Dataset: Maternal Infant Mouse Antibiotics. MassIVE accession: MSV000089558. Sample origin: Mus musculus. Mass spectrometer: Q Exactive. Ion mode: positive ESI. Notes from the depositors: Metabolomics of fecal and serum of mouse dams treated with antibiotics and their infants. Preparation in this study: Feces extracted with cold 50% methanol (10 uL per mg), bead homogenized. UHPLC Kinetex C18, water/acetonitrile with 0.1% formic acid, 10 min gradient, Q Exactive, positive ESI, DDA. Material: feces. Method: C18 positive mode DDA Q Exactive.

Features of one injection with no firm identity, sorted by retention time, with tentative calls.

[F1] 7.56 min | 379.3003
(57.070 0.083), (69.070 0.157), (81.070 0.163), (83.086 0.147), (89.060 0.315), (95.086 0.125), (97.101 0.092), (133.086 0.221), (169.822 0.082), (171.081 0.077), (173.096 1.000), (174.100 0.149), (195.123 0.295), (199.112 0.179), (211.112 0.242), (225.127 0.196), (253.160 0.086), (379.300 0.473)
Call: Small ions: 133.086 C6H13O3+, 97.101 C7H13+, 95.086 C7H11+, 89.060 C4H9O2+, 83.086 C6H11+, 81.070 C6H9+, 69.070 C5H9+, 57.070 C4H9+. Often a marker: 133.086 (polyethylene glycol unit), 89.060 (polyethylene glycol unit); isomers are possible.

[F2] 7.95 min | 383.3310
(67.055 0.046) <C5H7+>, (69.070 0.074) <C5H9+>, (81.070 0.169) <C6H9+>, (83.086 0.060) <C6H11+>, (95.086 0.185) <C7H11+>, (97.065 0.069) <C6H9O+>, (97.101 0.061) <C7H13+>, (109.101 0.092) <C8H13+>, (121.101 0.108) <C9H13+>, (135.117 0.131) <C10H15+>, (149.097 0.057) <C10H13O+>, (149.133 0.071) <C11H17+>, (161.096 0.052) <C11H13O+>, (163.148 0.071) <C12H19+>, (175.112 0.083) <C12H15O+>, (177.128 0.057) <C12H17O+>, (247.243 0.171) <C18H31+>, (383.331 1.000) <precursor>
Call: C27H43O+; most likely C27H42O as [M+H]+. No structure assigned. Class: Steroids and steroid derivatives.
Possible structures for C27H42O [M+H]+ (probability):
- CC(C)CCCC(C)C1CCC2C3=CC=C4CC(=O)CCC4(C)C3CCC21C, p=0.30
- not listed, p=0.70

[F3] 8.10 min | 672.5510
(60.045 0.308) <C2H6NO+>, (81.070 0.243) <C6H9+>, (83.086 0.201) <C6H11+>, (95.086 0.219) <C7H11+>, (97.101 0.234) <C7H13+>, (106.050 0.923) <C3H8NO3+>, (109.101 0.161) <C8H13+>, (116.034 0.131) <C4H6NO3+>, (121.101 0.126) <C9H13+>, (135.117 0.147) <C10H15+>, (137.133 0.142) <C10H17+>, (145.061 1.000) <C5H9N2O3+>, (233.227 0.330) <C17H29+>, (251.237 0.233) <C17H31O+>, (280.264 0.503) <C18H34NO+>, (308.259 0.818) <C19H34NO2+>, (326.270 0.149) <C19H36NO3+>, (395.291 0.242)
Call: Tentatively CC(C)CCCCCCCCCCCC(=O)OC(CCCCCCCCCCCC(C)C)CC(=O)NCC(=O)NC(CO)C(=O)O or a related isomer (C37H70N2O7, [M+NH4]+).
Possible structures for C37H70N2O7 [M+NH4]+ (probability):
- CC(C)CCCCCCCCCCCC(=O)OC(CCCCCCCCCCCC(C)C)CC(=O)NCC(=O)NC(CO)C(=O)O, p=0.10
- not listed, p=0.90

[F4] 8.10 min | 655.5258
(60.045 0.282) <C2H6NO+>, (69.070 0.130) <C5H9+>, (81.070 0.252) <C6H9+>, (83.086 0.153) <C6H11+>, (88.039 0.113) <C3H6NO2+>, (95.086 0.235) <C7H11+>, (97.101 0.201) <C7H13+>, (106.050 0.690) <C3H8NO3+>, (109.101 0.121) <C8H13+>, (116.034 0.175) <C4H6NO3+>, (145.061 1.000) <C5H9N2O3+>, (233.227 0.208) <C17H29+>, (280.264 0.398) <C18H34NO+>, (308.259 0.708) <C19H34NO2+>, (309.262 0.119), (326.270 0.204) <C19H36NO3+>, (395.292 0.176) <C22H39N2O4+>, (413.301 0.126) <C22H41N2O5+>
Call: C37H71N2O7+; most likely C37H70N2O7 as [M+H]+. No structure assigned.
Possible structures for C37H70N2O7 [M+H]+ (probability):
- CC(C)CCCCCCCCCCCC(=O)OC(CCCCCCCCCCCC(C)C)CC(=O)NCC(=O)NC(CO)C(=O)O, p=0.30
- NAGlySer 15:0/17:0, CCCCCCCCCCCCCCC(=O)OC(CCCCCCCC)CCCCCCCC(=O)NCC(=O)NC(CO)C(=O)O, p=0.03
- not listed, p=0.67

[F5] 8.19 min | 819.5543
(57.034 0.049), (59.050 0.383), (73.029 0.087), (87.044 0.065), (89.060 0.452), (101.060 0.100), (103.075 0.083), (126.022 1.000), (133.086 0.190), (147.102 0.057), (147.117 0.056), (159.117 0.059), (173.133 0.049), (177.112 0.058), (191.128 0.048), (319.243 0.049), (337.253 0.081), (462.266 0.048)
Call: Small ions: 159.117 C12H15+, 147.117 C11H15+, 147.102 C7H15O3+, 133.086 C6H13O3+, 103.075 C5H11O2+, 101.060 C5H9O2+, 89.060 C4H9O2+, 87.044 C4H7O2+, 73.029 C3H5O2+, 59.050 C3H7O+. Often a marker: 133.086 (polyethylene glycol unit), 89.060 (polyethylene glycol unit); isomers are possible.
